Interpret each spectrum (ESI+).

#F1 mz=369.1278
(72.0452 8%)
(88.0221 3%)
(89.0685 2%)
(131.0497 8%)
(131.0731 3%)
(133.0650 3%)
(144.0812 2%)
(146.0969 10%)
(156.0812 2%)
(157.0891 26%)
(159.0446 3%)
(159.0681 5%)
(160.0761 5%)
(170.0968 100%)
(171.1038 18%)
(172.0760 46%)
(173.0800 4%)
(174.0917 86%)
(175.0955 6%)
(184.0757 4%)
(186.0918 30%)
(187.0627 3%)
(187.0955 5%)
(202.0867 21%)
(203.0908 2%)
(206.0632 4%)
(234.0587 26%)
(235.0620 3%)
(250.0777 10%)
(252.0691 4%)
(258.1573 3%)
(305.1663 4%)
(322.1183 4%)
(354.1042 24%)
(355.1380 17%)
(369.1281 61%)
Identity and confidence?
Small ions: 146.0969 C10H12N+, 72.0452 C3H6NO+. Formula candidates: C20H21N2O3S+ 0.23. Retention time: 800 s.

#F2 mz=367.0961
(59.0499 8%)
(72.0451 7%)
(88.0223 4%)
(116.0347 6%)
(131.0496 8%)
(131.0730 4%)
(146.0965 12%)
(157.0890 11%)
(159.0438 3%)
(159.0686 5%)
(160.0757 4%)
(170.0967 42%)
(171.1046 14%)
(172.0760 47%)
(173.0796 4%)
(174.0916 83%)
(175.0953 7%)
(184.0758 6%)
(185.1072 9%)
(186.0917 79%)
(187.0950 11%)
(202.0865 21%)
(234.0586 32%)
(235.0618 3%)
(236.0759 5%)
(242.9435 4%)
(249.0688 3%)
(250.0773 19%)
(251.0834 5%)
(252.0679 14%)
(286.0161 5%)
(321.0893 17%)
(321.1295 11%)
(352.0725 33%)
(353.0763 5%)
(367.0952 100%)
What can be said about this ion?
Small ions: 146.0965 C10H12N+, 116.0347 C4H6NO3+, 72.0451 C3H6NO+, 59.0499 C3H7O+. Retention time: 796 s.

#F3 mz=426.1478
(130.0655 15%) <C9H8N+>
(147.0682 4%)
(148.0760 3%)
(158.0603 11%) <C10H8NO+>
(170.0969 2%)
(171.1046 5%)
(174.0915 5%)
(176.0709 3%)
(186.0919 6%) <C12H12NO+>
(234.0375 2%)
(234.0596 2%)
(235.0665 4%)
(236.0616 22%) <C11H12N2O2S+•>
(237.0617 3%)
(250.0773 19%) <C12H14N2O2S+•>
(251.0852 100%) <C12H15N2O2S+>
(252.0856 15%)
(362.0649 14%)
(363.0655 3%)
(390.1277 2%)
What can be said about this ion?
Likely formula C22H23N3O4S ([M+H]+, ion C22H24N3O4S+). Retention time: 797 s.

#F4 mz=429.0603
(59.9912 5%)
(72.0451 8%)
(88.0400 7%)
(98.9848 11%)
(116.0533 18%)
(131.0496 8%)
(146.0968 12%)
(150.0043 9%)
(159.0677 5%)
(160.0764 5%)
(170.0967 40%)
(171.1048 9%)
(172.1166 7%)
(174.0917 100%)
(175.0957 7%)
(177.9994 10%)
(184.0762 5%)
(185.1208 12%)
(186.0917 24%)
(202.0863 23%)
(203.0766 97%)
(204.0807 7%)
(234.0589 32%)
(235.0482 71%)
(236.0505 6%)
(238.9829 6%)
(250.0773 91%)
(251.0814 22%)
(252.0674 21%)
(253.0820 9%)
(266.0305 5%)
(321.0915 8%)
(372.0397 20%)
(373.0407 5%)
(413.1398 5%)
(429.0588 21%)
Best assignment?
Small ions: 146.0968 C10H12N+, 88.0400 C3H6NO2+, 72.0451 C3H6NO+. Retention time: 796 s.

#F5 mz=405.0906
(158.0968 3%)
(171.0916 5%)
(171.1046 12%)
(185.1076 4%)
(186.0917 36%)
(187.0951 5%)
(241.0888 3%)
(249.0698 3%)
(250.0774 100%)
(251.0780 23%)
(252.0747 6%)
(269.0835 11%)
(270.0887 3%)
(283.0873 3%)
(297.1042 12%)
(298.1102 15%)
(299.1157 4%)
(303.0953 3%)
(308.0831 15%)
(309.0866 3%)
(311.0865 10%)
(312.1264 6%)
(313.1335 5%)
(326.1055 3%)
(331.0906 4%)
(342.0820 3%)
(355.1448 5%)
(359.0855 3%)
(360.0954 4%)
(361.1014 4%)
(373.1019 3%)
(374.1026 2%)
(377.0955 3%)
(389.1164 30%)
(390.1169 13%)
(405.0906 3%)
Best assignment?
Formula candidates: C14H21N4O6S2+ 0.11. Retention time: 795 s.

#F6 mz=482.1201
(172.0760 7%) <C11H10NO+>
(190.0866 6%) <C11H12NO2+>
(202.0689 44%) <C12H12NS+>
(204.0659 5%) <C11H10NO3+>
(236.0379 100%)
(237.0411 7%)
(237.0695 7%) <C11H13N2O2S+>
(247.0538 9%) <C12H11N2O2S+>
(248.0621 7%)
(250.0774 15%) <C12H14N2O2S+•>
(251.0851 10%) <C12H15N2O2S+>
(253.0642 40%)
(323.1547 11%) <C23H19N2+>
(337.1704 18%) <C21H23NO3+•>
(338.1779 27%)
(339.0966 5%) <C22H15N2S+>
(357.0816 19%) <C14H19N3O4S2+•>
(358.0836 5%)
(360.0684 6%)
(369.1605 13%) <C24H21N2O2+>
(374.1090 17%) <C22H18N2O2S+•>
(383.1643 15%) <C24H21N3O2+•>
(388.1120 8%) <C22H18N3O2S+ (C2H6O2S lost)>
(401.1326 11%) <C24H21N2O2S+ (H3NO2S lost)>
(402.1396 29%)
(403.1375 17%) <C23H21N3O2S+•>
(420.0605 8%)
(433.1484 32%) <C24H23N3O3S+•>
(434.1512 8%)
(437.0627 17%)
(438.0704 46%)
(439.0715 10%)
(454.1273 7%) <C23H24N3O3S2+ (CO lost)>
(464.1105 7%) <C24H22N3O3S2+ (H2O lost)>
(465.0959 8%) <C24H21N2O4S2+ (NH3 lost)>
(482.1215 22%) <C24H24N3O4S2+ (precursor)>
Identity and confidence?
Likely formula C24H23N3O4S2 ([M+H]+, ion C24H24N3O4S2+). Retention time: 798 s.

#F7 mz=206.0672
(73.0656 4%)
(85.0655 2%)
(88.0222 100%) <C3H6NS+>
(116.0625 3%)
(119.9941 5%) <C3H6NS2+ (C5H10O lost)>
(122.0097 10%) <C3H8NS2+ (C5H8O lost)>
(141.0585 2%)
(143.0733 14%)
(146.0602 2%)
(158.0604 13%)
(178.0325 5%)
(206.0669 72%) <C8H16NOS2+ (precursor)>
What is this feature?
Tentative composition C8H16NOS2+. Retention time: 799 s.

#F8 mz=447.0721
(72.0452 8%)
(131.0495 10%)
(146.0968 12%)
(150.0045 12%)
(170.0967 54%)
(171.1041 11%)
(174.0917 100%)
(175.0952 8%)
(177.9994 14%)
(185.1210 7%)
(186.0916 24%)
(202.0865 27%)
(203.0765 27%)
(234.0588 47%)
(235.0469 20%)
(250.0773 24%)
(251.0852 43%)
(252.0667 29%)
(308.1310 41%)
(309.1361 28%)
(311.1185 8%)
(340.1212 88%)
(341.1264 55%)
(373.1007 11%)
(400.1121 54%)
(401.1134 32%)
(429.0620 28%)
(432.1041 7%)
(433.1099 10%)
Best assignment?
Mass differences fit H2O to 429.0620. Small ions: 146.0968 C10H12N+, 72.0452 C3H6NO+. Retention time: 796 s.

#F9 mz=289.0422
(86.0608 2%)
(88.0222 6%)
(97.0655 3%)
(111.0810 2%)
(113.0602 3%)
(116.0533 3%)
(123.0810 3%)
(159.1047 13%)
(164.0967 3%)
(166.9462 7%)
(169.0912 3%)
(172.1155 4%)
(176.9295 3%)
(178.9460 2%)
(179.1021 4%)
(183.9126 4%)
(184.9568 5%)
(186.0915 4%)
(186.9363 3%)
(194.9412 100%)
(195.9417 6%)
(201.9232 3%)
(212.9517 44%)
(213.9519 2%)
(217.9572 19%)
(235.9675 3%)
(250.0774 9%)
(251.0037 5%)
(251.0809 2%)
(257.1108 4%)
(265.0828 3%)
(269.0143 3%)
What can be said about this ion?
Reads as inorganic or metal-containing ion. Retention time: 800 s.

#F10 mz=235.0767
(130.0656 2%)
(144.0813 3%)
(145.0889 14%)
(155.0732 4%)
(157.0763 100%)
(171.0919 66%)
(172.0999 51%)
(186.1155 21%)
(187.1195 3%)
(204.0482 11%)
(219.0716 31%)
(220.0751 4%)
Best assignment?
Small ions: 157.0763 C10H9N2+. Retention time: 798 s.

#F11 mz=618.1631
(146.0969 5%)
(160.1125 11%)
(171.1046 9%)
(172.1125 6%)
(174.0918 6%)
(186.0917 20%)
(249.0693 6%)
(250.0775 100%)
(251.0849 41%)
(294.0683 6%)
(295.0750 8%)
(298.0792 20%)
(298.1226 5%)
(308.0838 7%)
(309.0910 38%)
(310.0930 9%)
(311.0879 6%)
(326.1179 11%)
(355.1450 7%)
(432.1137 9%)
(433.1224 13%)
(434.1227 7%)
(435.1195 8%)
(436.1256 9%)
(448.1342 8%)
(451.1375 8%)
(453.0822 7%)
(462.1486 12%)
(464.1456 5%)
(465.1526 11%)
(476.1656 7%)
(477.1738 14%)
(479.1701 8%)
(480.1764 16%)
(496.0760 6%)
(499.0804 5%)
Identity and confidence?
Small ions: 172.1125 C12H14N+, 160.1125 C11H14N+, 146.0969 C10H12N+. Retention time: 800 s.

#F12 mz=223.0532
(72.0451 2%)
(103.0547 3%)
(118.0656 18%) <C8H8N+>
(128.0499 3%)
(131.0495 3%)
(142.0654 9%) <C10H8N+ (H3NO2S lost)>
(143.0732 100%) <C10H9N+•>
(144.0766 6%)
(146.0602 24%) <C9H8NO+ (CH3NOS lost)>
(147.0443 5%) <C9H7O2+ (CH4N2S lost)>
(149.0236 7%)
(158.0604 3%)
(158.0837 2%)
(177.0120 5%) <C8H5N2OS+ (C2H6O lost)>
(178.0324 4%)
(206.0274 6%) <C10H8NO2S+ (NH3 lost)>
(223.0539 49%) <C10H11N2O2S+ (precursor)>
Which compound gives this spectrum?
Likely formula C10H10N2O2S ([M+H]+, ion C10H11N2O2S+). Retention time: 794 s.
Chance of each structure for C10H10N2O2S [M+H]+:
  5-aminonaphthalene-2-sulfonamide, Nc1cccc2cc(S(N)(=O)=O)ccc12 0.17
  none of these 0.83

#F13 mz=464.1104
(170.0967 5%)
(171.1061 5%)
(174.0916 7%)
(186.0916 4%)
(202.0691 11%) <C12H12NS+>
(213.1235 3%)
(234.0588 3%)
(236.0614 2%)
(250.0774 26%) <C12H14N2O2S+•>
(251.0853 38%) <C12H15N2O2S+>
(252.0904 3%)
(308.1312 6%)
(337.1675 4%)
(339.0957 100%) <C22H15N2S+>
(340.0986 22%)
(351.1734 8%)
(352.1501 7%)
(355.0907 6%) <C22H15N2OS+>
(356.0982 21%) <C22H16N2OS+•>
(357.1071 6%) <C22H17N2OS+>
(368.1230 10%) <C23H18N3S+ (CH4O3S lost)>
(382.1384 2%)
(383.1460 44%) <C24H21N3S+•>
(384.1511 9%)
(385.1253 5%)
(399.1403 6%)
(400.1478 7%)
(420.0606 3%)
(421.0670 3%)
(428.1028 11%)
(429.1065 2%)
(449.1223 6%)
(464.1040 7%)
Annotation?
Tentative composition C24H22N3O3S2+. Another ion of the same compound would help confirm this. Retention time: 795 s.

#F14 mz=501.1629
(236.0617 14%) <C11H12N2O2S+•>
(250.0772 10%)
(251.0853 100%) <C12H15N2O2S+>
(252.0863 11%)
(375.1116 4%) <C20H23O3S2+>
(376.1172 3%)
(377.1190 2%)
(392.1256 2%)
(405.1445 2%)
(419.1646 4%)
(420.1673 6%)
(421.1682 3%)
Which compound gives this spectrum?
[2M+H]+ of C12H14N2O2S, probably Dansylamide, CN(C)c1cccc2c(S(N)(=O)=O)cccc12. Another ion of the same compound would help confirm this. Retention time: 795 s.

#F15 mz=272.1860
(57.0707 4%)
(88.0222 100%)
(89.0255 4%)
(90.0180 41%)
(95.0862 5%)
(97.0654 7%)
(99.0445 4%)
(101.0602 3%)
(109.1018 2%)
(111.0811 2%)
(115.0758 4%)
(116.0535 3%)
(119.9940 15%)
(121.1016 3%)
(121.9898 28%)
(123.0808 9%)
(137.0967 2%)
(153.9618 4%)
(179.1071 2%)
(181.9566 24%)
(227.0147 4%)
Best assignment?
Tentative composition C14H26NO4+. Another ion of the same compound would help confirm this. Some main peaks are unassigned, so the spectrum may be mixed. Retention time: 800 s.

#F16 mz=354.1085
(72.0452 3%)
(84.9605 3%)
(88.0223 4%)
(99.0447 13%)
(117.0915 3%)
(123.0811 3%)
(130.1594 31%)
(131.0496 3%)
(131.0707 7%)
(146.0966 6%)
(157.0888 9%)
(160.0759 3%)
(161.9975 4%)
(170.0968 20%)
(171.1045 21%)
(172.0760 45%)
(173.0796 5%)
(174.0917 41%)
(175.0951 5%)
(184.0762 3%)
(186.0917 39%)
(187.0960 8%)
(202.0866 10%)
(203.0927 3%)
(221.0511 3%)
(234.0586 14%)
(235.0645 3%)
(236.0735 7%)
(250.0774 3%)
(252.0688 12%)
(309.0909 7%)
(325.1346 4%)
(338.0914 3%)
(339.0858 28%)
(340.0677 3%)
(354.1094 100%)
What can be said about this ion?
Likely calcium adduct ion: CaC18H22N2OS+. Retention time: 799 s.

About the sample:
Source given for the study: environmental samples
Study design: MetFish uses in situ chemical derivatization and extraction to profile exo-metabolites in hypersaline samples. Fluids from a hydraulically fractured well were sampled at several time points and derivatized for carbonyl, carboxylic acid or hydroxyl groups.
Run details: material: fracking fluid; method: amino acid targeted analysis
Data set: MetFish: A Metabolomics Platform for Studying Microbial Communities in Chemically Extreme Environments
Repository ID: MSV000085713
